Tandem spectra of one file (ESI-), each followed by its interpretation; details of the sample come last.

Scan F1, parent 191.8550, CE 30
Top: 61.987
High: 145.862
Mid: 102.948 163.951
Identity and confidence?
Likely inorganic or metal-containing ion. (p = 0.80) The spectrum may be mixed. Retention 8.2 min.

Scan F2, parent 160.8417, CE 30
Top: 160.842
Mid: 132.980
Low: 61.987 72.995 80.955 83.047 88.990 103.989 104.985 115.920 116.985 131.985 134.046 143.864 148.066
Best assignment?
Likely inorganic or metal-containing ion. (p = 0.80). Retention 8.2 min.

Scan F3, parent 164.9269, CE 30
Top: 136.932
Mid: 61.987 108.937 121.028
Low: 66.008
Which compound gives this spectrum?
Likely inorganic or metal-containing ion. (p = 0.80) The spectrum may be mixed. Retention 8.2 min.

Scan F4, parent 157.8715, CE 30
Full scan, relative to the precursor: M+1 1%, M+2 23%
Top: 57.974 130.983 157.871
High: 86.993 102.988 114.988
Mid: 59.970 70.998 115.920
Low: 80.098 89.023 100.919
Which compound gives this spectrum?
Likely inorganic or metal-containing ion. (p = 0.80). Retention 8.3 min.

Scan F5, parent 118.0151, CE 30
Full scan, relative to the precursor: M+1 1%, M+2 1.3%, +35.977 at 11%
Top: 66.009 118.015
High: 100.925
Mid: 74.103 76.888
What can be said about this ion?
Best ion formula, uncertain: C3H4NO4-. Retention 8.3 min.

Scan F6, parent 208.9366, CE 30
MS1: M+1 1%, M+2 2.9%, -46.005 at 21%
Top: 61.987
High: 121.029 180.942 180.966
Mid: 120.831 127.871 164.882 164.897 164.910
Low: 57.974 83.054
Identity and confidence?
Likely inorganic or metal-containing ion. (p = 0.80). Retention 8.3 min.

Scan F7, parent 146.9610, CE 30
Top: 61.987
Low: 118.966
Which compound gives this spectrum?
Likely inorganic or metal-containing ion. (p = 0.80) The spectrum may be mixed. Retention 8.3 min.

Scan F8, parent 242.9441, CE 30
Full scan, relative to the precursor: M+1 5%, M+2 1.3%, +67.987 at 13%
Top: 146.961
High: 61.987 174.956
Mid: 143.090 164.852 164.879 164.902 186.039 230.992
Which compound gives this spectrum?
Likely inorganic or metal-containing ion. (p = 0.80). Retention 8.3 min.

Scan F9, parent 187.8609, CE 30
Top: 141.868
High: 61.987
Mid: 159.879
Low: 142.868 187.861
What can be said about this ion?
Likely inorganic or metal-containing ion. (p = 0.80). Retention 8.3 min.

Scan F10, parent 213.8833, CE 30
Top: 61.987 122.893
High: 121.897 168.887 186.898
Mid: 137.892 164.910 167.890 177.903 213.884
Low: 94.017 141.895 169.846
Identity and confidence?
Likely inorganic or metal-containing ion. (p = 0.80). Retention 8.3 min.

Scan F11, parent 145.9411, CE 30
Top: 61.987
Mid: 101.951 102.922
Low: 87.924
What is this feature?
Likely inorganic or metal-containing ion. (p = 0.80) The spectrum may be mixed. Retention 8.3 min.

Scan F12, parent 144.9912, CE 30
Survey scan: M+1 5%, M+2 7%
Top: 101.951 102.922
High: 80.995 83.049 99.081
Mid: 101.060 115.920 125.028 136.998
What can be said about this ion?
Likely inorganic or metal-containing ion. (p = 0.80). Retention 8.3 min.

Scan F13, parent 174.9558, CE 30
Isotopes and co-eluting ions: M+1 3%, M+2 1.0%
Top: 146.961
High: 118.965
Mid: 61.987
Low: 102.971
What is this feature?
Likely inorganic or metal-containing ion. (p = 0.80). Retention 8.3 min.

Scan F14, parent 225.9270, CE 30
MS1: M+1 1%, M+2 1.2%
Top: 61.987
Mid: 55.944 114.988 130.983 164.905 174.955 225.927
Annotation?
Likely inorganic or metal-containing ion. (p = 0.80). Retention 8.3 min.

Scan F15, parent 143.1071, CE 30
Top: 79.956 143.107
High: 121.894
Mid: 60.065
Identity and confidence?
Best ion formula, uncertain: C8H15O2-. The spectrum may be mixed. Retention 8.3 min.

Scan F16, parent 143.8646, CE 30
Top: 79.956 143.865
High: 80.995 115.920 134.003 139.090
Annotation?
Likely inorganic or metal-containing ion. A better scan would help confirm this. (p = 0.77) The spectrum may be mixed. Retention 8.3 min.

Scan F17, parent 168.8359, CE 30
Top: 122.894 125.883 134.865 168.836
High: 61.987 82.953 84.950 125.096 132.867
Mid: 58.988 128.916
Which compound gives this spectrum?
Likely inorganic or metal-containing ion. (p = 0.80). Retention 8.3 min.

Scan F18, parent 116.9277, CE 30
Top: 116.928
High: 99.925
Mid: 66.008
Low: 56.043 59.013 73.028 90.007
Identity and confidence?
Unknown. Retention 8.3 min.

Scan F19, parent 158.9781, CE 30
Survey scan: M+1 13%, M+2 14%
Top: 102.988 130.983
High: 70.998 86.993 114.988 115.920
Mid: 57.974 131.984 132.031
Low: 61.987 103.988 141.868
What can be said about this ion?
Losses from the precursor: CO to 130.983, CO2 to 114.988. Retention 8.3 min.

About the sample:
Source: Homo sapiens
Acquired on: Thermo Q Exactive Orbitrap
Method: negative mode, reversed phase
Time: 24 h
Strain: T24 bladder cancer cell line
Material: cultured cells
Treatment: normoxia (control)
Sample: sample source: T24 cells
Study: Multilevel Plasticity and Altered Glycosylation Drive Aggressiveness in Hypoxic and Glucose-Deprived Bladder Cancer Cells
